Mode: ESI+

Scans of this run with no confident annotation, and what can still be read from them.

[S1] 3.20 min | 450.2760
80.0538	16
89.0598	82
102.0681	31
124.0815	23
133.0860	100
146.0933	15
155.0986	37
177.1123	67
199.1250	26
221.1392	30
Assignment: Fragments with one fitting formula: 133.0860 C6H13O3+, 89.0598 C4H9O2+.

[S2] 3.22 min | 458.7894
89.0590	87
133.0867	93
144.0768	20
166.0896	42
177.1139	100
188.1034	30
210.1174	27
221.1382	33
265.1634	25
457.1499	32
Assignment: Fragments with one fitting formula: 89.0590 C4H9O2+.

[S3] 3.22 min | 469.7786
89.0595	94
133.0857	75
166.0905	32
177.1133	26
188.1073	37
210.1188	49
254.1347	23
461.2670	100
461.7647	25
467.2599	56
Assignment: Fragments with one fitting formula: 133.0857 C6H13O3+, 89.0595 C4H9O2+.

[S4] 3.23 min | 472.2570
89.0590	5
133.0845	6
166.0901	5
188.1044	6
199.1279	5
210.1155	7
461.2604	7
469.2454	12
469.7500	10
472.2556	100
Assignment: Fragments with one fitting formula: 89.0590 C4H9O2+.

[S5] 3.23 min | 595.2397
151.0388	100	C8H7O3+
169.0501	28	C8H9O4+
193.0868	10
247.1354	11
265.1139	10
265.1449	71
266.1424	10
295.0843	15
313.0916	73	C14H17O8+
593.3215	10
Assignment: Ion C29H39O13+, likely [M+H]+ of C29H38O13; structure open. A better scan would help confirm this.
Ranked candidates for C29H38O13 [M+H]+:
- 0.29 COc1cc(C(=O)OCC2OC(OC3CC4(C)COC(C)(C3)C4(O)C=CC(C)=CC(=O)O)C(O)C(O)C2O)ccc1O
- 0.71 other

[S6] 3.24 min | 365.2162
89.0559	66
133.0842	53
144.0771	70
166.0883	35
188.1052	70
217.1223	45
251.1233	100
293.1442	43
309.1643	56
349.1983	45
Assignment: Tentative composition C17H33O8+. A better scan would help confirm this. Much of the strong signal is not assigned to this ion.

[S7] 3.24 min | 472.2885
80.0539	20
89.0590	94	C4H9O2+
102.0656	26
124.0808	22
133.0849	98	C6H13O3+
144.0791	18
155.0989	53
177.1121	100
199.1259	25
221.1371	34	C10H21O5+
Assignment: Tentative composition C24H42NO8+. A better scan would help confirm this.

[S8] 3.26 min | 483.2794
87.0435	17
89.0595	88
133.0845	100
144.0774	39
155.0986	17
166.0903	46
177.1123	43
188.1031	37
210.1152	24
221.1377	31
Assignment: Fragments with one fitting formula: 89.0595 C4H9O2+, 87.0435 C4H7O2+.

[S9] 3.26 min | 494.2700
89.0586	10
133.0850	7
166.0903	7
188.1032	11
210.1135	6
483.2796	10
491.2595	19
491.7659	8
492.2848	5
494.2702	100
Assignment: Tentative composition C24H41NNaO8+. Another ion of the same compound would help confirm this.

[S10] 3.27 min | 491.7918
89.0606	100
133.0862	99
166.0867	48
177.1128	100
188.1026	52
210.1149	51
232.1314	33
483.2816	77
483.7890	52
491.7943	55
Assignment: Fragments with one fitting formula: 166.0867 C9H12NO2+, 133.0862 C6H13O3+.

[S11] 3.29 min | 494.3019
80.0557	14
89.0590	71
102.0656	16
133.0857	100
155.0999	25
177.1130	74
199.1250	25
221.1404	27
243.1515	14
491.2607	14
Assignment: Fragments with one fitting formula: 133.0857 C6H13O3+, 102.0656 C3H8N3O+, 89.0590 C4H9O2+.

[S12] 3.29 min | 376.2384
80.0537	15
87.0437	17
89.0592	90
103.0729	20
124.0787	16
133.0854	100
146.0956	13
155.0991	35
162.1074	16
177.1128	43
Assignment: Fragments with one fitting formula: 146.0956 C10H12N+, 89.0592 C4H9O2+, 87.0437 C4H7O2+.

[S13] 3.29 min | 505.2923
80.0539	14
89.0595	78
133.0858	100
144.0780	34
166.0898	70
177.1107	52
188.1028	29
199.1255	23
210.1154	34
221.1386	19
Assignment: Fragments with one fitting formula: 133.0858 C6H13O3+, 89.0595 C4H9O2+.

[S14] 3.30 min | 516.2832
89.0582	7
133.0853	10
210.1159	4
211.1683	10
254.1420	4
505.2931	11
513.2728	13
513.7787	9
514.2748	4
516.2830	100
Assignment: Tentative composition C22H46NO10S+. A better scan would help confirm this.

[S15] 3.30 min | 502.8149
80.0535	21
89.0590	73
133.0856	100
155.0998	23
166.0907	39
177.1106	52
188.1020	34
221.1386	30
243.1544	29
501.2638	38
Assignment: Fragments with one fitting formula: 133.0856 C6H13O3+, 89.0590 C4H9O2+.

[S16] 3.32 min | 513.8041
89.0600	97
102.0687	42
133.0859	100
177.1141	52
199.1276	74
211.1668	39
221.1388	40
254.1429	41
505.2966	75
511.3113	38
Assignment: Fragments with one fitting formula: 133.0859 C6H13O3+, 89.0600 C4H9O2+.

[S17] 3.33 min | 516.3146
89.0598	72	C4H9O2+
124.0794	16
133.0851	100	C6H13O3+
155.0985	30
177.1123	50
199.1268	39
221.1393	41
243.1521	14
513.2751	15
513.7839	11
Assignment: Tentative composition C26H46NO9+. A better scan would help confirm this.

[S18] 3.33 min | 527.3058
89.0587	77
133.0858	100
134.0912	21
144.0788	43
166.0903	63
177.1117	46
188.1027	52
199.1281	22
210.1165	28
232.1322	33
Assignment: Tentative composition C24H47O12+. A better scan would help confirm this.

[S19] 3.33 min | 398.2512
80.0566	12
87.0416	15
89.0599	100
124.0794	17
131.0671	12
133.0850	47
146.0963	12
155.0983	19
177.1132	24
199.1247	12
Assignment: Fragments with one fitting formula: 146.0963 C10H12N+, 89.0599 C4H9O2+.

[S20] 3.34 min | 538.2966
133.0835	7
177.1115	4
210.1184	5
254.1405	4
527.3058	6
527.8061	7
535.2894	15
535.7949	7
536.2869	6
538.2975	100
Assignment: Tentative composition C26H45NNaO9+. Another ion of the same compound would help confirm this.

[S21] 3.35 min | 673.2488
181.0497	100	C9H9O4+
182.0522	12
199.0594	7	C9H11O5+
313.0889	5
325.0902	6	C15H17O8+
331.1543	10	C19H23O5+
343.1028	18	C15H19O9+
344.1069	3
669.3678	4
670.3715	7
Assignment: Ion C34H41O14+, likely [M+H]+ of C34H40O14; structure open. Class: Tannins.

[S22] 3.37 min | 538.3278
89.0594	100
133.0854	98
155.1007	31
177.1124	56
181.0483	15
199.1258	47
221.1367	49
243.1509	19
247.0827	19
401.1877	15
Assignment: Fragments with one fitting formula: 89.0594 C4H9O2+.

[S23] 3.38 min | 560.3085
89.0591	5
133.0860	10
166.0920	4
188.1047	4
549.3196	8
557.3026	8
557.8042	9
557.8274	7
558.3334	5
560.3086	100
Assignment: Fragments with one fitting formula: 133.0860 C6H13O3+, 89.0591 C4H9O2+.

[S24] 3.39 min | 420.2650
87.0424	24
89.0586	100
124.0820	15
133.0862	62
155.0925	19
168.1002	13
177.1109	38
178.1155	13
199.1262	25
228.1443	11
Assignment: Fragments with one fitting formula: 155.0925 C6H11N4O+, 133.0862 C6H13O3+.

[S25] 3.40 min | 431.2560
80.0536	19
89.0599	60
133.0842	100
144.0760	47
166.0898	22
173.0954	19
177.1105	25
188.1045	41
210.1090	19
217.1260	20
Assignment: Fragments with one fitting formula: 144.0760 C5H10N3O2+, 89.0599 C4H9O2+.

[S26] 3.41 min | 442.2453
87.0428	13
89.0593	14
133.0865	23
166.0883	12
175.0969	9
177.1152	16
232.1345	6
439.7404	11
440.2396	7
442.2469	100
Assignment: Fragments with one fitting formula: 89.0593 C4H9O2+.

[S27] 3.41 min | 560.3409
80.0537	13
89.0597	62	C4H9O2+
124.0808	12
133.0852	100	C6H13O3+
155.1000	30
177.1109	74
199.1243	42
221.1380	47	C10H21O5+
243.1533	20
265.1610	14
Assignment: Tentative composition C28H50NO10+. A better scan would help confirm this.

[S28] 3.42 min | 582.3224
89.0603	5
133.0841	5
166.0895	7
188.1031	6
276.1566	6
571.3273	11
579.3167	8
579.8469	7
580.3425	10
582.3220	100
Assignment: Tentative composition C28H49NNaO10+. Another ion of the same compound would help confirm this.

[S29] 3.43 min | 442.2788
80.0550	21
89.0580	59
124.0802	20
133.0861	100	C6H13O3+
147.1017	10	C7H15O3+
155.0991	18
177.1123	58
199.1261	9
221.1371	10	C10H21O5+
439.2339	9
Assignment: Tentative composition C23H40NO7+. A better scan would help confirm this.

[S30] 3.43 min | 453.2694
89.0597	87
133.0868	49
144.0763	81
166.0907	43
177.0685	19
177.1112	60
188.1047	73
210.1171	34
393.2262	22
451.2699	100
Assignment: Tentative composition C21H41O10+. A better scan would help confirm this.

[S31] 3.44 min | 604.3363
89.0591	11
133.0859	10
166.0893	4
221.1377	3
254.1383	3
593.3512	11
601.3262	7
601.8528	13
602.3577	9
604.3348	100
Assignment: Fragments with one fitting formula: 133.0859 C6H13O3+, 89.0591 C4H9O2+.

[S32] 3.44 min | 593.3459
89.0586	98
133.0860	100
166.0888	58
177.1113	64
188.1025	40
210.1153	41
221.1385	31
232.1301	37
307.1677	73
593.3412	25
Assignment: Fragments with one fitting formula: 133.0860 C6H13O3+.

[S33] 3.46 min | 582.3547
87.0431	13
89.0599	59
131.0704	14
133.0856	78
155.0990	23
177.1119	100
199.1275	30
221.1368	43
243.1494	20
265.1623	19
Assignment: Fragments with one fitting formula: 133.0856 C6H13O3+, 131.0704 C6H11O3+, 89.0599 C4H9O2+.

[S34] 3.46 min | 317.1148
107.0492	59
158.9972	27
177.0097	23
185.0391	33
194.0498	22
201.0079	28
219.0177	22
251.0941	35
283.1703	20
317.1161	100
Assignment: Tentative composition C19H18NaO3+. Another ion of the same compound would help confirm this. Much of the strong signal is not assigned to this ion.
